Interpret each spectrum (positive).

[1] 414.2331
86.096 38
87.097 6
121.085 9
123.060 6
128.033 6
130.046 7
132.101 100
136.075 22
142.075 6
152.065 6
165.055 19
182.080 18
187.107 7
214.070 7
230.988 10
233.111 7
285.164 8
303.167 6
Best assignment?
Fragments with one fitting formula: 121.085 C5H13O3+, 86.096 C5H12N+. Retention 0.6 min.

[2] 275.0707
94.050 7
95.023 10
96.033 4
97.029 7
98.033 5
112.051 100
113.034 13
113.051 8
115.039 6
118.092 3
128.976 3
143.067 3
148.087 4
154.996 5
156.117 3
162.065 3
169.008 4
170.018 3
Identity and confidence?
Fragments with one fitting formula: 115.039 C5H7O3+, 113.034 C4H5N2O2+, 97.029 C5H5O2+. Retention 2.0 min.

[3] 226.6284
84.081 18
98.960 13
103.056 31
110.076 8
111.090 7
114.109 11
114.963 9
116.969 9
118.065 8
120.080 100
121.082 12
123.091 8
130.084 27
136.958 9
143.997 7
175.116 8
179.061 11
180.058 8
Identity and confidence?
No confident match or formula. Retention 2.0 min.

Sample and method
Organism: Solanum tuberosum
Acquired on: maXis Impact
Preparation in this study: Potato samples processed by six cooking methods, extracted, 5 ul injected on C18 reversed-phase UHPLC, Bruker maXis Impact, positive-mode LC-MS/MS.
Study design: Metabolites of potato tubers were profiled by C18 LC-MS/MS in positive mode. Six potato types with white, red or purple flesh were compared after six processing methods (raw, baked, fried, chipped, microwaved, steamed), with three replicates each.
Sample: strain: Atlantic; method: C18 reversed-phase, positive polarity, maXis Impact; material: potato tuber; treatment: Microwaved; flesh color: White
Data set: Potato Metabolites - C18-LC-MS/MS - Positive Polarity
